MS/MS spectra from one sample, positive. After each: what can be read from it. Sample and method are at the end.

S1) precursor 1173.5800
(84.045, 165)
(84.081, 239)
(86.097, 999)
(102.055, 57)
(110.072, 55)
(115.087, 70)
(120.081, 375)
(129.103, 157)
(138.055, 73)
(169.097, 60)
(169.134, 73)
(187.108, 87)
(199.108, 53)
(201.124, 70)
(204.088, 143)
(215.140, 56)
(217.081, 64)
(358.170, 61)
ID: Low-mass fragments fit 169.134 C9H17N2O+, 129.103 C6H13N2O+, 115.087 C5H11N2O+, 110.072 C5H8N3+, 102.055 C4H8NO2+, 86.097 C5H12N+, 84.081 C5H10N+, 84.045 C4H6NO+. Commonly read as 86.097 (leucine or isoleucine immonium), 84.081 (lysine or pipecolate immonium), 84.045 (glutamate or glutamine fragment), though other structures fit. Formula: undetermined. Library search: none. RT = 8.3 min

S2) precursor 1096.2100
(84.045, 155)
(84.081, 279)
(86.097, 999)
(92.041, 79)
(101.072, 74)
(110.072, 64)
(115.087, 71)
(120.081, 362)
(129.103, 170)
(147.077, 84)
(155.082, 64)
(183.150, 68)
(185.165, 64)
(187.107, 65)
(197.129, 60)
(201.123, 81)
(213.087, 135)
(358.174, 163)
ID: Low-mass fragments fit 155.082 C7H11N2O2+, 147.077 C5H11N2O3+, 129.103 C6H13N2O+, 115.087 C5H11N2O+, 110.072 C5H8N3+, 101.072 C4H9N2O+, 86.097 C5H12N+, 84.081 C5H10N+, 84.045 C4H6NO+. Commonly read as 86.097 (leucine or isoleucine immonium), 84.081 (lysine or pipecolate immonium), 84.045 (glutamate or glutamine fragment), though other structures fit. Formula: undetermined. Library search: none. RT = 8.3 min

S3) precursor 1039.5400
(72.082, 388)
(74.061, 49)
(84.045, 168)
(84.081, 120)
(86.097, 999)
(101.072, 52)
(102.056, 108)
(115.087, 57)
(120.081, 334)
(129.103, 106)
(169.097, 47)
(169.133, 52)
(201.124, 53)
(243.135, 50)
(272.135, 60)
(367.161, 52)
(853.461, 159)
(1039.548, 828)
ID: Low-mass fragments fit 129.103 C6H13N2O+, 115.087 C5H11N2O+, 102.056 C4H8NO2+, 101.072 C4H9N2O+, 86.097 C5H12N+, 84.081 C5H10N+, 84.045 C4H6NO+, 72.082 C4H10N+. Commonly read as 86.097 (leucine or isoleucine immonium), 84.045 (glutamate or glutamine fragment), though other structures fit. Formula: undetermined. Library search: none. RT = 8.2 min

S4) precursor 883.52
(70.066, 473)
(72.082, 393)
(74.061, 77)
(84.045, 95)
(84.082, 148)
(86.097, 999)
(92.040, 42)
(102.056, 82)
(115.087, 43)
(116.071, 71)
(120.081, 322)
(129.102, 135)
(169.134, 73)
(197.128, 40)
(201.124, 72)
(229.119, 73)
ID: Low-mass fragments fit 169.134 C9H17N2O+, 116.071 C5H10NO2+, 102.056 C4H8NO2+, 86.097 C5H12N+, 84.082 C5H10N+, 84.045 C4H6NO+, 74.061 C3H8NO+, 72.082 C4H10N+, 70.066 C4H8N+. Commonly read as 86.097 (leucine or isoleucine immonium), 70.066 (proline immonium), though other structures fit. Formula: undetermined. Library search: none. RT = 8.2 min

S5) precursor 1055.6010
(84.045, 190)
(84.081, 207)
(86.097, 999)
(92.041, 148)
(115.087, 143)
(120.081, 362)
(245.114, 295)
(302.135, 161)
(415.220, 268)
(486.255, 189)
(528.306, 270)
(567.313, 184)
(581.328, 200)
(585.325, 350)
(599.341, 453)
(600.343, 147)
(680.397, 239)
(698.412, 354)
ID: Low-mass fragments fit 115.087 C5H11N2O+, 86.097 C5H12N+, 84.081 C5H10N+, 84.045 C4H6NO+. Commonly read as 86.097 (leucine or isoleucine immonium), 84.081 (lysine or pipecolate immonium), 84.045 (glutamate or glutamine fragment), though other structures fit. Formula: undetermined. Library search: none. RT = 8.2 min

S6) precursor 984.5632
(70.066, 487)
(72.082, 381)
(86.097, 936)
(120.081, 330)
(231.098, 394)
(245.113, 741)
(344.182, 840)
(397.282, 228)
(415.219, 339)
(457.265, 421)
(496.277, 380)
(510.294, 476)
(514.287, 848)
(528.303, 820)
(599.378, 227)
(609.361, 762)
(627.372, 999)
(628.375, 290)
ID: Low-mass fragments fit 86.097 C5H12N+, 72.082 C4H10N+, 70.066 C4H8N+. Commonly read as 86.097 (leucine or isoleucine immonium), 70.066 (proline immonium), though other structures fit. Formula: undetermined. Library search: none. RT = 8.2 min

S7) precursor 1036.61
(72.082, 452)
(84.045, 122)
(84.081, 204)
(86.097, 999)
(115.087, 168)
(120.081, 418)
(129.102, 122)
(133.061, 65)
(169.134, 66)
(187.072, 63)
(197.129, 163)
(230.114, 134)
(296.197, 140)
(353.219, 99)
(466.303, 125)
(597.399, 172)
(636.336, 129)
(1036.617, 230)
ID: Low-mass fragments fit 129.102 C6H13N2O+, 115.087 C5H11N2O+, 86.097 C5H12N+, 84.081 C5H10N+, 84.045 C4H6NO+, 72.082 C4H10N+. Commonly read as 86.097 (leucine or isoleucine immonium), 84.081 (lysine or pipecolate immonium), though other structures fit. Formula: undetermined. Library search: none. RT = 8.2 min

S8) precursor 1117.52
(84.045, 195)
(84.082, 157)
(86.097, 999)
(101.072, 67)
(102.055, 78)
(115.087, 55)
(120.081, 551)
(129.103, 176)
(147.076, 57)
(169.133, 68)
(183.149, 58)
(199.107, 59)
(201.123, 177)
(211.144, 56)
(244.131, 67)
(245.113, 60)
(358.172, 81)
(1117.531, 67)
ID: Low-mass fragments fit 147.076 C5H11N2O3+, 129.103 C6H13N2O+, 115.087 C5H11N2O+, 102.055 C4H8NO2+, 101.072 C4H9N2O+, 86.097 C5H12N+, 84.082 C5H10N+, 84.045 C4H6NO+. Commonly read as 86.097 (leucine or isoleucine immonium), 84.082 (lysine or pipecolate immonium), 84.045 (glutamate or glutamine fragment), though other structures fit. Formula: undetermined. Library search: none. RT = 8.3 min

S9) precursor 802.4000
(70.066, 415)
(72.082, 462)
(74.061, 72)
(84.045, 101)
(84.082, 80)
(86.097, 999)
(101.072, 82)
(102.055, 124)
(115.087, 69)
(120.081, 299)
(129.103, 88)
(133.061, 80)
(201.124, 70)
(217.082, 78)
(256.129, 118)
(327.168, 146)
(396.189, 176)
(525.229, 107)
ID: Low-mass fragments fit 129.103 C6H13N2O+, 115.087 C5H11N2O+, 102.055 C4H8NO2+, 101.072 C4H9N2O+, 86.097 C5H12N+, 84.082 C5H10N+, 84.045 C4H6NO+, 72.082 C4H10N+, 70.066 C4H8N+. Commonly read as 86.097 (leucine or isoleucine immonium), 70.066 (proline immonium), though other structures fit. Formula: undetermined. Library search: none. RT = 8.2 min

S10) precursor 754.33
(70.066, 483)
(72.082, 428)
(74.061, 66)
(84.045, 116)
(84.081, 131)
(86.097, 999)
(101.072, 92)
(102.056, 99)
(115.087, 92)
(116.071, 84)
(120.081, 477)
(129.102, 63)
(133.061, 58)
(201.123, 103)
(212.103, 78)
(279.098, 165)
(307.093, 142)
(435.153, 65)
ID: Low-mass fragments fit 116.071 C5H10NO2+, 115.087 C5H11N2O+, 102.056 C4H8NO2+, 101.072 C4H9N2O+, 86.097 C5H12N+, 84.081 C5H10N+, 84.045 C4H6NO+, 74.061 C3H8NO+, 72.082 C4H10N+, 70.066 C4H8N+. Commonly read as 86.097 (leucine or isoleucine immonium), 70.066 (proline immonium), though other structures fit. Formula: undetermined. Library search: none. RT = 8.3 min

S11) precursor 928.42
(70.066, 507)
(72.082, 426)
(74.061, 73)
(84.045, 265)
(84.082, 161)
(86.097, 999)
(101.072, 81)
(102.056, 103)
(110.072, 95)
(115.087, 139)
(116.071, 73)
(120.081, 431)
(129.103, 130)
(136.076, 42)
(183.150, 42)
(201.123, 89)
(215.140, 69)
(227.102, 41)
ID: Low-mass fragments fit 129.103 C6H13N2O+, 116.071 C5H10NO2+, 115.087 C5H11N2O+, 110.072 C5H8N3+, 102.056 C4H8NO2+, 101.072 C4H9N2O+, 86.097 C5H12N+, 84.082 C5H10N+, 84.045 C4H6NO+, 74.061 C3H8NO+, 72.082 C4H10N+, 70.066 C4H8N+. Commonly read as 86.097 (leucine or isoleucine immonium), 84.082 (lysine or pipecolate immonium), 84.045 (glutamate or glutamine fragment), though other structures fit. Formula: undetermined. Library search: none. RT = 8.2 min

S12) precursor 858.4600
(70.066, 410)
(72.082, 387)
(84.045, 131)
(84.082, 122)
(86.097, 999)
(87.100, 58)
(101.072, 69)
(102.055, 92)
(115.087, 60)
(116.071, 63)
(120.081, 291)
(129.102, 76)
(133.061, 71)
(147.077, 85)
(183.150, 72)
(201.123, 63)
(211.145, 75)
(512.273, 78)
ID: Low-mass fragments fit 147.077 C5H11N2O3+, 129.102 C6H13N2O+, 116.071 C5H10NO2+, 115.087 C5H11N2O+, 102.055 C4H8NO2+, 101.072 C4H9N2O+, 86.097 C5H12N+, 84.082 C5H10N+, 84.045 C4H6NO+, 72.082 C4H10N+, 70.066 C4H8N+. Commonly read as 86.097 (leucine or isoleucine immonium), 70.066 (proline immonium), though other structures fit. Formula: undetermined. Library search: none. RT = 8.2 min

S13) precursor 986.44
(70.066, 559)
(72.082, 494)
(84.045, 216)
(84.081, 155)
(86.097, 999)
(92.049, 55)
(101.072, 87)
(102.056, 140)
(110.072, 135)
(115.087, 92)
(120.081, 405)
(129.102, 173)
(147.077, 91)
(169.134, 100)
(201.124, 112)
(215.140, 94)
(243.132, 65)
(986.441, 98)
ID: Low-mass fragments fit 147.077 C5H11N2O3+, 115.087 C5H11N2O+, 110.072 C5H8N3+, 102.056 C4H8NO2+, 101.072 C4H9N2O+, 86.097 C5H12N+, 84.081 C5H10N+, 84.045 C4H6NO+, 72.082 C4H10N+, 70.066 C4H8N+. Commonly read as 86.097 (leucine or isoleucine immonium), 84.081 (lysine or pipecolate immonium), 84.045 (glutamate or glutamine fragment), though other structures fit. Formula: undetermined. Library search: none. RT = 8.3 min

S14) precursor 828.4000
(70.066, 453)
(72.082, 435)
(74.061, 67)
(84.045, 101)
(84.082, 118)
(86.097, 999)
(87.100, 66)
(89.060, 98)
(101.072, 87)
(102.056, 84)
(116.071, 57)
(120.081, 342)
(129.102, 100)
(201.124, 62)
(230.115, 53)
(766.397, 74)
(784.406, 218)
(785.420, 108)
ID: Low-mass fragments fit 129.102 C6H13N2O+, 116.071 C5H10NO2+, 102.056 C4H8NO2+, 101.072 C4H9N2O+, 89.060 C4H9O2+, 86.097 C5H12N+, 84.082 C5H10N+, 84.045 C4H6NO+, 74.061 C3H8NO+, 72.082 C4H10N+, 70.066 C4H8N+. Commonly read as 86.097 (leucine or isoleucine immonium), 70.066 (proline immonium), though other structures fit. Formula: undetermined. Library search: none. RT = 8.2 min

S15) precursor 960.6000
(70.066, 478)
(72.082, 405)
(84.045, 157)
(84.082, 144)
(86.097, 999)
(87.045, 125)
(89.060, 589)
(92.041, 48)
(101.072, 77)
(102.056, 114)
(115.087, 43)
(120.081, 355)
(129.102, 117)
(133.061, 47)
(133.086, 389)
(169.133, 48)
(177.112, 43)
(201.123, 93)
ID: Low-mass fragments fit 133.086 C6H13O3+, 129.102 C6H13N2O+, 102.056 C4H8NO2+, 101.072 C4H9N2O+, 89.060 C4H9O2+, 87.045 C4H7O2+, 86.097 C5H12N+, 84.082 C5H10N+, 84.045 C4H6NO+, 72.082 C4H10N+, 70.066 C4H8N+. Commonly read as 133.086 (polyethylene glycol unit), 89.060 (polyethylene glycol unit), 86.097 (leucine or isoleucine immonium), though other structures fit. Formula: undetermined. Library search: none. RT = 8.3 min

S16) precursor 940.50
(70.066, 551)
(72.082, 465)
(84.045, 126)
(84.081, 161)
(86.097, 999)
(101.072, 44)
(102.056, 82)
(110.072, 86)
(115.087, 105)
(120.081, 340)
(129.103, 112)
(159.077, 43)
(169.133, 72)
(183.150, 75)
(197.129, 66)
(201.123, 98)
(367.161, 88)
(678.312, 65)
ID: Low-mass fragments fit 129.103 C6H13N2O+, 115.087 C5H11N2O+, 102.056 C4H8NO2+, 86.097 C5H12N+, 84.081 C5H10N+, 84.045 C4H6NO+, 72.082 C4H10N+, 70.066 C4H8N+. Commonly read as 86.097 (leucine or isoleucine immonium), 84.081 (lysine or pipecolate immonium), 70.066 (proline immonium), though other structures fit. Formula: undetermined. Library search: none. RT = 8.3 min

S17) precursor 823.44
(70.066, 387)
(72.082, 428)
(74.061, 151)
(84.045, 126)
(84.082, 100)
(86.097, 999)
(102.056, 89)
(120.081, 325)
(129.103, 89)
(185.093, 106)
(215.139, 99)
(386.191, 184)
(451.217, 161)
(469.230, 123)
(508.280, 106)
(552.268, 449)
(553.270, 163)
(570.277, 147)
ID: Low-mass fragments fit 129.103 C6H13N2O+, 102.056 C4H8NO2+, 86.097 C5H12N+, 84.082 C5H10N+, 84.045 C4H6NO+, 74.061 C3H8NO+, 72.082 C4H10N+, 70.066 C4H8N+. Commonly read as 86.097 (leucine or isoleucine immonium), 70.066 (proline immonium), though other structures fit. Formula: undetermined. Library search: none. RT = 8.2 min

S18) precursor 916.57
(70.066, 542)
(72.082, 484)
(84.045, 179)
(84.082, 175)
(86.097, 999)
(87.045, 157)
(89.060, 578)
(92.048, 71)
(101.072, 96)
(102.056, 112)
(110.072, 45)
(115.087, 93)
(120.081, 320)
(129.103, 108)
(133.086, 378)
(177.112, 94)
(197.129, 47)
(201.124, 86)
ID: Low-mass fragments fit 133.086 C6H13O3+, 129.103 C6H13N2O+, 115.087 C5H11N2O+, 102.056 C4H8NO2+, 101.072 C4H9N2O+, 89.060 C4H9O2+, 87.045 C4H7O2+, 86.097 C5H12N+, 84.082 C5H10N+, 84.045 C4H6NO+, 72.082 C4H10N+, 70.066 C4H8N+. Commonly read as 133.086 (polyethylene glycol unit), 89.060 (polyethylene glycol unit), 86.097 (leucine or isoleucine immonium), though other structures fit. Formula: undetermined. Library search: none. RT = 8.2 min

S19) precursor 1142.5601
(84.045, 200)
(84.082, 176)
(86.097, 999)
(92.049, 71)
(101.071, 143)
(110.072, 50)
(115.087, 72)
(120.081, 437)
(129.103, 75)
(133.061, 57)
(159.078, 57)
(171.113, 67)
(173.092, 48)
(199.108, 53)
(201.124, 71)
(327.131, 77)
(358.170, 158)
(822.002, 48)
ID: Low-mass fragments fit 129.103 C6H13N2O+, 115.087 C5H11N2O+, 101.071 C4H9N2O+, 86.097 C5H12N+, 84.082 C5H10N+, 84.045 C4H6NO+. Commonly read as 86.097 (leucine or isoleucine immonium), 84.082 (lysine or pipecolate immonium), 84.045 (glutamate or glutamine fragment), though other structures fit. Formula: undetermined. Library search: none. RT = 8.3 min

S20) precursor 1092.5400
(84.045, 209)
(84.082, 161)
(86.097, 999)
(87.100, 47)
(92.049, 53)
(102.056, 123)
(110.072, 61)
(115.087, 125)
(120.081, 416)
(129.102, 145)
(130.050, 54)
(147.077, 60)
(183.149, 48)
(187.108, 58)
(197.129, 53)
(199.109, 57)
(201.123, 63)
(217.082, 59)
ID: Low-mass fragments fit 147.077 C5H11N2O3+, 130.050 C5H8NO3+, 129.102 C6H13N2O+, 115.087 C5H11N2O+, 102.056 C4H8NO2+, 92.049 C6H6N+, 86.097 C5H12N+, 84.082 C5H10N+, 84.045 C4H6NO+. Commonly read as 86.097 (leucine or isoleucine immonium), 84.082 (lysine or pipecolate immonium), 84.045 (glutamate or glutamine fragment), though other structures fit. Formula: undetermined. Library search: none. RT = 8.2 min

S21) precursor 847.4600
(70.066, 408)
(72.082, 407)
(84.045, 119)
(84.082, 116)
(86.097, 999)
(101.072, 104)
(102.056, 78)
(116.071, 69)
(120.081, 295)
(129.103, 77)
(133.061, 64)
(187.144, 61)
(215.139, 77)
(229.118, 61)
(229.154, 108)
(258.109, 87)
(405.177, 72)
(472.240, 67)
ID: Low-mass fragments fit 129.103 C6H13N2O+, 116.071 C5H10NO2+, 102.056 C4H8NO2+, 101.072 C4H9N2O+, 86.097 C5H12N+, 84.082 C5H10N+, 84.045 C4H6NO+, 72.082 C4H10N+, 70.066 C4H8N+. Commonly read as 86.097 (leucine or isoleucine immonium), 70.066 (proline immonium), though other structures fit. Formula: undetermined. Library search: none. RT = 8.2 min

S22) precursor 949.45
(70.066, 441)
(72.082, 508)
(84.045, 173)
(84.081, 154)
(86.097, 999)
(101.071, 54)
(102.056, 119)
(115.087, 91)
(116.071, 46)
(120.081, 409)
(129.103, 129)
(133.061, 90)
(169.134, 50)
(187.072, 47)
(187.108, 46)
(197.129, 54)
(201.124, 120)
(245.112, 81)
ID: Low-mass fragments fit 169.134 C9H17N2O+, 129.103 C6H13N2O+, 115.087 C5H11N2O+, 102.056 C4H8NO2+, 101.071 C4H9N2O+, 86.097 C5H12N+, 84.081 C5H10N+, 84.045 C4H6NO+, 72.082 C4H10N+, 70.066 C4H8N+. Commonly read as 86.097 (leucine or isoleucine immonium), 84.081 (lysine or pipecolate immonium), 84.045 (glutamate or glutamine fragment), though other structures fit. Formula: undetermined. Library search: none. RT = 8.2 min

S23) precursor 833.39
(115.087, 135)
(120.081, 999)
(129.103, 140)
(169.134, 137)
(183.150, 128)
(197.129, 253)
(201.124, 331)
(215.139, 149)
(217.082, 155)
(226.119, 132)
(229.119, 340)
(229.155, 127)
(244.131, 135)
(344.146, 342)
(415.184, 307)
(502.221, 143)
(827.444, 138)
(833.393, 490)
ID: Low-mass fragments fit 169.134 C9H17N2O+, 129.103 C6H13N2O+, 115.087 C5H11N2O+. Formula: undetermined. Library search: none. RT = 8.3 min

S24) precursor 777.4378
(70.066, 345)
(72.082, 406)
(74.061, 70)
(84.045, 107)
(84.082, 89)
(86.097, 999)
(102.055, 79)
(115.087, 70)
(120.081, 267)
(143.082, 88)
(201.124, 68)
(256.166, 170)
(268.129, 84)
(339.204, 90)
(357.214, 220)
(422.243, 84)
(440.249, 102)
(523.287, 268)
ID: Low-mass fragments fit 143.082 C6H11N2O2+, 115.087 C5H11N2O+, 102.055 C4H8NO2+, 86.097 C5H12N+, 84.082 C5H10N+, 84.045 C4H6NO+, 74.061 C3H8NO+, 72.082 C4H10N+, 70.066 C4H8N+. Commonly read as 86.097 (leucine or isoleucine immonium), 70.066 (proline immonium), though other structures fit. Formula: undetermined. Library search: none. RT = 8.2 min

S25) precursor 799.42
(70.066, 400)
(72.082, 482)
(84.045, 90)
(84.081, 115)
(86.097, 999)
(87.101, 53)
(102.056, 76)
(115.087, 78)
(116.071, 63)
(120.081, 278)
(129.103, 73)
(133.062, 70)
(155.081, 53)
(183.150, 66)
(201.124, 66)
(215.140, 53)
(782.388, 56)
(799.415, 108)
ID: Low-mass fragments fit 129.103 C6H13N2O+, 116.071 C5H10NO2+, 115.087 C5H11N2O+, 102.056 C4H8NO2+, 86.097 C5H12N+, 84.081 C5H10N+, 84.045 C4H6NO+, 72.082 C4H10N+, 70.066 C4H8N+. Commonly read as 86.097 (leucine or isoleucine immonium), 70.066 (proline immonium), though other structures fit. Formula: undetermined. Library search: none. RT = 8.2 min

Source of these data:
Sample origin: Nostoc punctiforme
Acquired on: Q Exactive
Preparation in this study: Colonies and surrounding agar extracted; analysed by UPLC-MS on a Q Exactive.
Genotype: wild type
Strain: ATCC 29133 (PCC 73102)
Data set: Nostoc punctiforme ATCC 29133
